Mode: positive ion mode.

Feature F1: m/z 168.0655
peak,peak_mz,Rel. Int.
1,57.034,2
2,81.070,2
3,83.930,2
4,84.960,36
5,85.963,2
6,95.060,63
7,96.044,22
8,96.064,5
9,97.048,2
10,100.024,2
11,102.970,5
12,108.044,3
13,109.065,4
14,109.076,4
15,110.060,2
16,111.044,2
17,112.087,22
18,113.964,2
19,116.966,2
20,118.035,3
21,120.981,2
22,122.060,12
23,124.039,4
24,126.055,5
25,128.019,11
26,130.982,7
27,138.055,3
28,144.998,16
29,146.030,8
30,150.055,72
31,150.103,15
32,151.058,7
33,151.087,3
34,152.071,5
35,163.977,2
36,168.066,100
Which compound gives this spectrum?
Fragments: 150.055 C8H8NO2+, 126.055 C6H8NO2+, 122.060 C7H8NO+, 96.044 C5H6NO+. Composition C8H10NO3+; not identified further. RT = 0.3 min

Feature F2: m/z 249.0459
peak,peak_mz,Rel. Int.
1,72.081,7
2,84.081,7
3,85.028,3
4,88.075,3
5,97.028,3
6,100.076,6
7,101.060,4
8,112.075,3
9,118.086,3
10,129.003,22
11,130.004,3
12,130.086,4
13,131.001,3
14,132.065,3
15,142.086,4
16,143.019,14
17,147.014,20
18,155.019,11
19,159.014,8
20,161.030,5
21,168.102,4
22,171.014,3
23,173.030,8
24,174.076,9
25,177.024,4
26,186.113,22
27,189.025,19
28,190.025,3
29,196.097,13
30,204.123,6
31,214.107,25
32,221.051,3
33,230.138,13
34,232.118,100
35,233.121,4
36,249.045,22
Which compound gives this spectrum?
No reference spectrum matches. Formula: undetermined. Neutral losses: C2H4O2 to 189.025. RT = 0.3 min

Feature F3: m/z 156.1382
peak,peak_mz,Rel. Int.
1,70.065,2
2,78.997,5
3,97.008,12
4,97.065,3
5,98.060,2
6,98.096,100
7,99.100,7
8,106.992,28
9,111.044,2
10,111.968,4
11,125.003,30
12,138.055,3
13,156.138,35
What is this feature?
Likely formula C9H17NO ([M+H]+, ion C9H18NO+). RT = 0.4 min.
Ranked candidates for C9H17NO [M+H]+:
0.25 1-[(2S)-1-methylpiperidin-2-yl]propan-2-one, CC(=O)CC1CCCCN1C
0.75 not listed

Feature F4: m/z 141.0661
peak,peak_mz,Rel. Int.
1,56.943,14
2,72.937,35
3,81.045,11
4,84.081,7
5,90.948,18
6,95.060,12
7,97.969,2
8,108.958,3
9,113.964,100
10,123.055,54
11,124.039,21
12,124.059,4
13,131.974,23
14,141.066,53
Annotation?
Fragment formulas: 124.039 C6H6NO2+, 123.055 C6H7N2O+, 95.060 C5H7N2+, 81.045 C4H5N2+. Ion formula probably C6H9N2O2+. Some main peaks are unassigned, so the spectrum may be mixed. RT = 0.3 min

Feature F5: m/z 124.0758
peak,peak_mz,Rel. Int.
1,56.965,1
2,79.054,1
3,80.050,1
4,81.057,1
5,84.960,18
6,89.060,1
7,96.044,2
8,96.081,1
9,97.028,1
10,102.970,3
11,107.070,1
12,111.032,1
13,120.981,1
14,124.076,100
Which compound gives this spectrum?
Composition C7H10NO+; not identified further. This scan alone may not settle the call. RT = 0.3 min

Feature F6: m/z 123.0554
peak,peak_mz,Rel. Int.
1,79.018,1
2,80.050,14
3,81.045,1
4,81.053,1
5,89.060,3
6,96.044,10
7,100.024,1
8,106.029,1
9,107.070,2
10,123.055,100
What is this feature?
Fragment formulas: 106.029 C6H4NO+, 96.044 C5H6NO+, 80.050 C5H6N+, 79.018 C5H3O+. Tentatively Nicotinamide, NC(=O)c1cccnc1 or a related isomer (C6H6N2O, [M+H]+). RT = 0.3 min.
Ranked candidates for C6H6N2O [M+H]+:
0.38 Nicotinamide, NC(=O)c1cccnc1
0.62 not listed

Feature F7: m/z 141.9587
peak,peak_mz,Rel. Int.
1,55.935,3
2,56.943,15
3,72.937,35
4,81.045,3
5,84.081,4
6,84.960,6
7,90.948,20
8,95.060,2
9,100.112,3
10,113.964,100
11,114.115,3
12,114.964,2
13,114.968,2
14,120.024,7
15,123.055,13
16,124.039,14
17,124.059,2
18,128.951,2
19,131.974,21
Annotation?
Reads as inorganic or metal-containing ion. RT = 0.3 min

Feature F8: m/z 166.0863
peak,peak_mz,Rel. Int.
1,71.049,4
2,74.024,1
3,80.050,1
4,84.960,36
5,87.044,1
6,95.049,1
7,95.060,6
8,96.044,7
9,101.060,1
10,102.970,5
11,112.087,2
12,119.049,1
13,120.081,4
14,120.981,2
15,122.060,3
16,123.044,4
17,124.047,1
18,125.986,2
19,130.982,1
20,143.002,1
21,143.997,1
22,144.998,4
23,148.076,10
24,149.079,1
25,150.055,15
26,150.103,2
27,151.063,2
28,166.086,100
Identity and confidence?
Composition C9H12NO2+; not identified further. RT = 0.3 min

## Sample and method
Organism or sample type: Homo sapiens
Instrument: Q Exactive
Sample: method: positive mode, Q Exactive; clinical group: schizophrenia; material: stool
Data set: Schizophrenia and aging study
Tags: Metabolomics, Stool, LC/MS
Accession: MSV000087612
